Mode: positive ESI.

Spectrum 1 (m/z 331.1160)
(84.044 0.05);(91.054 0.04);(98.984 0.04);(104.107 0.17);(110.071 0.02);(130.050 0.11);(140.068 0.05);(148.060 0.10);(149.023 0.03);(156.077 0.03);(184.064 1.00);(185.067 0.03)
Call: Best ion formula, uncertain: C18H19O6+. The call may need more than this one scan. Some main peaks are unassigned, so the spectrum may be mixed. Elutes at 84 s.

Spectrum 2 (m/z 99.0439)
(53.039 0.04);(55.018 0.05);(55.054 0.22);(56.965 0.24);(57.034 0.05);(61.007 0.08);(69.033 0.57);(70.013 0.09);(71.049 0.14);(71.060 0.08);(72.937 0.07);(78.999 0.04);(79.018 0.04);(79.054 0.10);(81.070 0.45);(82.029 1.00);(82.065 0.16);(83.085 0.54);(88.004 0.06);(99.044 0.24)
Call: Best ion formula, uncertain: C5H7O2+. Some main peaks are unassigned, so the spectrum may be mixed. Elutes at 84 s.

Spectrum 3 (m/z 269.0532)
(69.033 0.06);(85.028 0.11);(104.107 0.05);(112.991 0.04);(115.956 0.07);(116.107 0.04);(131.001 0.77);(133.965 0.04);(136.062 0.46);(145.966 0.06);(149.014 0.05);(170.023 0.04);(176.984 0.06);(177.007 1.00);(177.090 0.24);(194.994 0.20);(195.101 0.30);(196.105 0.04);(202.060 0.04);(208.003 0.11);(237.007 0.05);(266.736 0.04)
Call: Probably not a sample metabolite as such: calcium adduct ion, CaC7H17O8+. Estimated probability 0.51. Elutes at 84 s.

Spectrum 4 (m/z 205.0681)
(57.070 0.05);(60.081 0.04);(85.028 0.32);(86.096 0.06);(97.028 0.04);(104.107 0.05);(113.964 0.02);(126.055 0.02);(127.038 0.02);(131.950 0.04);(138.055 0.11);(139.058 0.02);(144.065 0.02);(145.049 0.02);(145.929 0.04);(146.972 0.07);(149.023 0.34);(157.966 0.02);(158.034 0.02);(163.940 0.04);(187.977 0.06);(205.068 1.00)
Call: Formula: undetermined. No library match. Elutes at 85 s.

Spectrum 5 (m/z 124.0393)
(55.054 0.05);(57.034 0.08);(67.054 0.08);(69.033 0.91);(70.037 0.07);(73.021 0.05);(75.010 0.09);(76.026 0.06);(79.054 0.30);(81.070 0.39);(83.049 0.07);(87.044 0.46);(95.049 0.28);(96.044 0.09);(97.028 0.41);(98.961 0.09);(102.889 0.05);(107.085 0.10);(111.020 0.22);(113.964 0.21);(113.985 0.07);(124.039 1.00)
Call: Ion formula C6H6NO2+; adduct and structure open. Elutes at 86 s.

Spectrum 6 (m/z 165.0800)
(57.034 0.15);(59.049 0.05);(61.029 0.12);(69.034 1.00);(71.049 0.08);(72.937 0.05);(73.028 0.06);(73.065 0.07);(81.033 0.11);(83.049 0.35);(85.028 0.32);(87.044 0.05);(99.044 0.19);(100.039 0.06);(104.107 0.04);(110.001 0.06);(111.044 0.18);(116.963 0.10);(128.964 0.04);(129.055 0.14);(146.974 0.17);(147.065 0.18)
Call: By mass alone: 59.049 C3H7O+, 57.034 C3H5O+. Formula: undetermined. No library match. Elutes at 86 s.

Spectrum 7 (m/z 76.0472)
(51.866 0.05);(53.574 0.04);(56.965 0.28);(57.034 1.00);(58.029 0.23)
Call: C3H7O2+; most likely C3H6O2 as [M+H]+. No structure assigned. The selected precursor is its M+1 isotope peak. Estimated probability 0.91. Elutes at 86 s.

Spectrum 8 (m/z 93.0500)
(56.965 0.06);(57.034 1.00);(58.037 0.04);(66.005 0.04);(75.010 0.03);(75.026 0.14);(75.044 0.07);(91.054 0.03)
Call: Formula: undetermined. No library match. Elutes at 87 s.

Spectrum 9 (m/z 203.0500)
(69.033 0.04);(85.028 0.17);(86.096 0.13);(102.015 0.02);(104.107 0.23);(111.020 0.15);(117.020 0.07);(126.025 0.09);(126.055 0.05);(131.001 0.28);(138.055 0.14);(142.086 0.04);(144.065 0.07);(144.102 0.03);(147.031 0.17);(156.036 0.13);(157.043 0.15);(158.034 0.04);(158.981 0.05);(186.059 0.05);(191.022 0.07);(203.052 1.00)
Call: Neutral losses: CH2O2 to 157.043. Formula: undetermined. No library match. Elutes at 88 s.

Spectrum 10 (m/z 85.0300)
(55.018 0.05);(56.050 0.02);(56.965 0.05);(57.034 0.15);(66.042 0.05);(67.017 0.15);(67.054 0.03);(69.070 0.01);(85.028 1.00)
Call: By mass alone: 57.034 C3H5O+, 55.018 C3H3O+. Formula: undetermined. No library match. Elutes at 88 s.

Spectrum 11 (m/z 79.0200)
(61.011 0.22) C2H5S+ (loss of H2O);(62.019 0.04);(62.990 0.02);(63.998 0.65);(79.021 1.00) precursor
Call: Ion formula C2H7OS+; adduct and structure open. Estimated probability 0.91. Elutes at 88 s.
Structure candidates for C2H6OS [M+H]+, most likely first: 0.15 Dimethyl sulfoxide, C[S+](C)[O-]; 0.07 2-Mercaptoethanol, OCCS; 0.04 methylsulfanyloxymethane, COSC; 0.04 C=S(C)O; 0.04 1-sulfanylethanol, CC(O)S; 0.66 something else

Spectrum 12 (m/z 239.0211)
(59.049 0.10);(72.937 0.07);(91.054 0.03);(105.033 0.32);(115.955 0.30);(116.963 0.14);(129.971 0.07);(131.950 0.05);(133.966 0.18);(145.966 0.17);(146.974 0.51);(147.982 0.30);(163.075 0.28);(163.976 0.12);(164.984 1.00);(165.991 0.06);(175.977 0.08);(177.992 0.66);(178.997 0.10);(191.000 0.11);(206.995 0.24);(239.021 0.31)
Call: Probably not a sample metabolite as such: iron adduct ion, FeC6H15O6+. Estimated probability 0.79. Elutes at 89 s.

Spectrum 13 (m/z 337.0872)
(70.029 0.06) C3H4NO+;(85.028 0.05) C4H5O2+;(88.039 0.28) C3H6NO2+;(97.028 0.04);(114.055 0.20) C5H8NO2+;(131.002 0.06);(132.065 0.05) C5H10NO3+;(151.007 0.10);(158.045 0.12) C6H8NO4+;(166.050 0.11) C8H8NO3+;(184.063 0.11);(192.030 0.03);(194.045 0.05) C9H8NO4+;(201.956 0.03);(204.050 0.69) C7H10NO6+;(211.071 0.03);(220.023 0.05) C10H6NO5+;(222.062 0.08) C7H12NO7+;(244.135 1.00);(245.138 0.13);(259.056 0.16) C9H11N2O7+ (loss of C2H6O3);(284.040 0.04) C11H10NO8+ (loss of 2 H2O + NH3)
Call: C11H17N2O10+; most likely C11H16N2O10 as [M+H]+. No structure assigned. Likely class: Carboxylic acids and derivatives. This scan alone may not settle the call. Estimated probability 0.89. Elutes at 89 s.
Structure candidates for C11H16N2O10 [M+H]+, most likely first: 0.11 NC(CC(=O)O)C(=O)NC(CC(O)(CC(=O)O)C(=O)O)C(=O)O (in silico); 0.03 O=C(O)CC(NCC(NC(CC(=O)O)C(=O)O)C(=O)O)C(=O)O; 0.86 something else

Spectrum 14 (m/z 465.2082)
(63.060 0.04);(68.981 0.04);(71.049 0.05) C4H7O+;(85.028 0.06) C4H5O2+;(97.028 0.06) C5H5O2+;(98.060 0.51) C5H8NO+;(104.107 0.08) C5H14NO+;(116.070 0.06) C5H10NO2+;(129.883 0.05);(145.050 0.05) C6H9O4+;(182.903 0.04);(184.064 0.21);(209.242 0.05);(212.042 0.08);(218.048 0.04);(218.081 0.08) C12H12NO3+;(221.988 0.05) C5H4NO9+;(235.108 0.22) C12H15N2O3+;(250.108 0.09) C13H16NO4+;(303.155 1.00) C13H23N2O6+;(380.381 0.05);(456.136 0.06)
Call: Tentatively COC1=C(NC(CCC(N)=O)COC2OC(CO)C(O)C(O)C2O)CC(O)(CO)CC1=O or a related isomer (C19H32N2O11, [M+H]+). Estimated probability 0.50. Elutes at 90 s.
Structure candidates for C19H32N2O11 [M+H]+, most likely first: 0.38 COC1=C(NC(CCC(N)=O)COC2OC(CO)C(O)C(O)C2O)CC(O)(CO)CC1=O; 0.18 COC1=C(NC(CCC(N)=O)COC2C(CO)OC(O)C(O)C2O)CC(O)(CO)CC1=O; 0.03 COC1=C(NC(CO)CCC(N)=O)CC(CO)(OC2C(CO)OC(O)C(O)C2O)CC1=O; 0.41 something else

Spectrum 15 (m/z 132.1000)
(56.965 0.02);(56.999 0.02);(58.065 0.05) C3H8N+ (loss of C3H6O2);(59.073 0.02);(66.004 0.13);(69.033 0.03);(69.070 0.07) C5H9+ (loss of CH5NO2);(72.937 0.17);(73.065 0.03);(75.010 0.25);(75.026 0.05);(81.010 0.05);(82.017 0.02);(84.015 0.09);(86.096 1.00) C5H12N+ (loss of CH2O2);(87.044 0.03);(87.100 0.05);(105.070 0.03);(112.028 0.03);(113.964 0.11);(132.102 0.41) precursor
Call: C6H14NO2+; most likely C6H13NO2 as [M+H]+. No structure assigned. Likely class: Carboxylic acids and derivatives. Estimated probability 0.85. Elutes at 90 s.

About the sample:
The study covers: Bacteria, Fungi
Acquired on: Q Exactive Plus
Sample metadata: method: reverse phase LC-MS/MS, Q Exactive Plus; material: surface swab extract (ethanol) of wetted wood coupon; extract: ethanol swab extract
Dataset: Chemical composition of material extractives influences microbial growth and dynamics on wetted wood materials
